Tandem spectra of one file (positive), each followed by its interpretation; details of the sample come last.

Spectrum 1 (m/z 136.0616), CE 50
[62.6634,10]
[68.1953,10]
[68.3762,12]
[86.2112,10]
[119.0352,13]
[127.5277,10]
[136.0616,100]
The ion is C5H6N5+. This scan alone may not settle the call. Eluted at 17.8 min.

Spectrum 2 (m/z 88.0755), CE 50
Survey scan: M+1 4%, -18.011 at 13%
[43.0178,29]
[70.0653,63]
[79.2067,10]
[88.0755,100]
C4H10NO+; most likely C4H9NO as [M+H]+. No structure assigned. Eluted at 17.8 min.
Candidates for C4H9NO [M+H]+, with the chance of each: Dimethylacetamide, CC(=O)N(C)C: 0.12; 3-aminobutan-2-one, CC(=O)C(C)N: 0.07; pyrrolidin-3-ol, OC1CCNC1: 0.04; 2-(1-Aziridinyl)ethanol, OCCN1CC1: 0.03; none of these: 0.74
Peak assignments: 43.0178: C2H3O+ loss of C2H7N; 70.0653: C4H8N+ loss of H2O; 88.0755: precursor

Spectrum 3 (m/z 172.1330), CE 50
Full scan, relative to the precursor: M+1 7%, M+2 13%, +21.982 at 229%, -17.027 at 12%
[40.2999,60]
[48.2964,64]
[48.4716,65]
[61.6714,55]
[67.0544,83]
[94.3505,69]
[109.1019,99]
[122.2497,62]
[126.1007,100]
The ion is C9H18NO2+. This scan alone may not settle the call. Much of the strong signal is not assigned to this ion. Eluted at 17.8 min.

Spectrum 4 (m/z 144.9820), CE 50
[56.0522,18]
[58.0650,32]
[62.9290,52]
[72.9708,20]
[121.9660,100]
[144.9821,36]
Reads as inorganic or metal-containing ion. The spectrum may be mixed. Eluted at 17.8 min.

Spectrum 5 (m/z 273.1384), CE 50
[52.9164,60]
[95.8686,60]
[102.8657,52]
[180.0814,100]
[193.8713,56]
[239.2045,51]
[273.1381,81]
The ion is C19H17N2+. This scan alone may not settle the call. Much of the strong signal is not assigned to this ion. The spectrum may be mixed. Eluted at 17.8 min.

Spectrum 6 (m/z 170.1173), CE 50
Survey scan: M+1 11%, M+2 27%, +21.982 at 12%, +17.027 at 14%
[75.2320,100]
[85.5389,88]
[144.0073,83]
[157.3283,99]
Tentative composition C9H16NO2+. This scan alone may not settle the call. Much of the strong signal is not assigned to this ion. Eluted at 17.8 min.

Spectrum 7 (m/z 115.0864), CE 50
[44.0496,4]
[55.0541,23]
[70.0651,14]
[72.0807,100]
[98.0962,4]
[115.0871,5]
C5H11N2O+; most likely C5H10N2O as [M+H]+. No structure assigned. The spectrum may be mixed. Eluted at 17.8 min.
Peak assignments: 44.0496: C2H6N+ loss of C3H5NO; 55.0541: C4H7+ loss of CH4N2O; 70.0651: C4H8N+ loss of CH3NO; 72.0807: C4H10N+ loss of HNCO; 115.0871: precursor

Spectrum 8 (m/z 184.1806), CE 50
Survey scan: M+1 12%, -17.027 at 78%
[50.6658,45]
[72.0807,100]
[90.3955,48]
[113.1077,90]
The ion is C10H22N3+. Eluted at 17.8 min.
Peak assignments: 72.0807: C4H10N+; 113.1077: C6H13N2+ loss of C4H9N

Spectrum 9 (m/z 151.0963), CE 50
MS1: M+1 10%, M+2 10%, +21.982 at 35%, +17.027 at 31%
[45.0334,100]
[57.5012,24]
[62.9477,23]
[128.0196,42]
C6H15O4+; most likely C6H14O4 as [M+H]+. No structure assigned. Eluted at 17.8 min.
Candidates for C6H14O4 [M+H]+, with the chance of each: Triethylene glycol, OCCOCCOCCO: 0.35; 2,4-dimethoxybutane-1,3-diol, COCC(O)C(CO)OC: 0.04; none of these: 0.61
Peak assignments: 45.0334: C2H5O+

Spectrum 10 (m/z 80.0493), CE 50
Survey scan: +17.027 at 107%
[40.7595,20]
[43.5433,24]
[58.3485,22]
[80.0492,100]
The ion is C5H6N+. Possibly formed in the source. Eluted at 17.8 min.

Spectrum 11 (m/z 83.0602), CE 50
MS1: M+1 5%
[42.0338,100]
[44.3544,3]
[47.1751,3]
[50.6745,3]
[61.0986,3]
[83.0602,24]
The ion is C4H7N2+. This scan alone may not settle the call. Eluted at 17.8 min.
Peak assignments: 42.0338: C2H4N+ loss of C2H3N; 83.0602: precursor

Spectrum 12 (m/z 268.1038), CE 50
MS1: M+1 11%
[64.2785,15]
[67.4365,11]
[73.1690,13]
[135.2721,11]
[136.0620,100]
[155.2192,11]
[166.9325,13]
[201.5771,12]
The ion is C10H14N5O4+. This scan alone may not settle the call. Eluted at 17.8 min.
Candidates for C10H13N5O4 [M+H]+, with the chance of each: 2-(hydroxymethyl)-5-(2-imino-1H-purin-9-yl)oxolane-3,4-diol, N=c1nc2c(c[nH]1)ncn2C1OC(CO)C(O)C1O: 0.12; Adenosine, Nc1ncnc2c1ncn2C1OC(CO)C(O)C1O: 0.04; 2-(6-aminopurin-9-yl)oxane-3,4,5-triol, Nc1ncnc2c1ncn2C1OCC(O)C(O)C1O: 0.04; none of these: 0.80
Peak assignments: 136.0620: C5H6N5+

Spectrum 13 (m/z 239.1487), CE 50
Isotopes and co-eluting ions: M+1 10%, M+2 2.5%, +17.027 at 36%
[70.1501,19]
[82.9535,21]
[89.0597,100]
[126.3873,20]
The ion is C10H23O6+. This scan alone may not settle the call. Eluted at 17.8 min.
Candidates for C10H22O6 [M+H]+, with the chance of each: pentaethylene glycol, OCCOCCOCCOCCOCCO: 0.42; none of these: 0.58
Peak assignments: 89.0597: C4H9O2+

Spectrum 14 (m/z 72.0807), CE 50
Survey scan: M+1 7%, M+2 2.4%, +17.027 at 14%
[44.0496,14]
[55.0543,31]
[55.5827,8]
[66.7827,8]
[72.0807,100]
C4H10N+; most likely C4H9N as [M+H]+. No structure assigned. Eluted at 17.8 min.
Candidates, with the chance of each: Pyrrolidine, C1CCNC1 as [M+H]+: 0.22; 1-aminobutan-2-ol, CCC(O)CN as [M+H-H2O]+: 0.03; none of these: 0.75
Peak assignments: 44.0496: C2H6N+ loss of C2H4; 55.0543: C4H7+ loss of NH3; 72.0807: precursor

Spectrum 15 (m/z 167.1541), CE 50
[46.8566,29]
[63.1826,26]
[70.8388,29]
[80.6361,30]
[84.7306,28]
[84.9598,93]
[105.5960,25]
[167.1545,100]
Tentative composition C10H19N2+. This scan alone may not settle the call. Much of the strong signal is not assigned to this ion. The spectrum may be mixed. Eluted at 17.8 min.

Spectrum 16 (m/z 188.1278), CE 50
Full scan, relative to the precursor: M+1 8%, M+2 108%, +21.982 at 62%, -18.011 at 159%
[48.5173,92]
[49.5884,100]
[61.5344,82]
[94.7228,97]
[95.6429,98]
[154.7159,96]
Tentative composition C9H18NO3+. This scan alone may not settle the call. Much of the strong signal is not assigned to this ion. Eluted at 17.8 min.

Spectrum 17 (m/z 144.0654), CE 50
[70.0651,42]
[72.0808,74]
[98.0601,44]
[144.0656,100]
C6H10NO3+; most likely C6H9NO3 as [M+H]+. No structure assigned. The spectrum may be mixed. Eluted at 17.8 min.
Candidates for C6H9NO3 [M+H]+, with the chance of each: Trimethadione, CN1C(=O)OC(C)(C)C1=O: 0.35; 5,6-dimethylmorpholine-2,3-dione, CC1NC(=O)C(=O)OC1C: 0.07; 3-methyl-2-oxo-1,3-oxazinane-5-carbaldehyde, CN1CC(C=O)COC1=O: 0.03; none of these: 0.55
Peak assignments: 70.0651: C4H8N+ loss of C2H2O3; 72.0808: C4H10N+ loss of C2O3; 98.0601: C5H8NO+ loss of CH2O2; 144.0656: precursor

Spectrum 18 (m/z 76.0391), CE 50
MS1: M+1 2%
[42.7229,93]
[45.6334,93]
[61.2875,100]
Tentative composition C2H6NO2+. This scan alone may not settle the call. Much of the strong signal is not assigned to this ion. Eluted at 17.8 min.

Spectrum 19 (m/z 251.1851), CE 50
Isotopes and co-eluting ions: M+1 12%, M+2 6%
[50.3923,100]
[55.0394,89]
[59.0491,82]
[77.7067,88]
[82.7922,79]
The ion is C12H27O5+. This scan alone may not settle the call. Much of the strong signal is not assigned to this ion. Eluted at 17.8 min.

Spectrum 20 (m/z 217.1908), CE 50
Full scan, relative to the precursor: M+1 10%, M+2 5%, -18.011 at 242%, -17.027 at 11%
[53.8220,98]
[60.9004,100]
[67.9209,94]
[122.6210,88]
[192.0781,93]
Tentative composition C11H25N2O2+. Another ion of the same compound would help confirm this. Much of the strong signal is not assigned to this ion. Eluted at 17.8 min.

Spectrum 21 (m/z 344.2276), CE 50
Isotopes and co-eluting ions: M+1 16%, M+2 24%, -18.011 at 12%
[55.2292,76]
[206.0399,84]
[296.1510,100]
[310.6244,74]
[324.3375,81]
Tentative composition C14H34NO8+. This scan alone may not settle the call. Much of the strong signal is not assigned to this ion. Eluted at 17.8 min.

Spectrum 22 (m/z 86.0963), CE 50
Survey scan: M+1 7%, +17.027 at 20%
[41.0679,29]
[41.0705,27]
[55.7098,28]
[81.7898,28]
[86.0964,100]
The ion is C5H12N+. This scan alone may not settle the call. Much of the strong signal is not assigned to this ion. Eluted at 17.8 min.

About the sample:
Species: Homo sapiens (uninfected)
Instrument: Thermo Orbitrap Exploris 240
Run details: time: 8 h; health: uninfected; material: red blood cells; dose: 41 µM; chromatography: HILIC; Atlantis Premier BEH Z-HILIC (100 x 2.1mm, 1.7um)
Dataset: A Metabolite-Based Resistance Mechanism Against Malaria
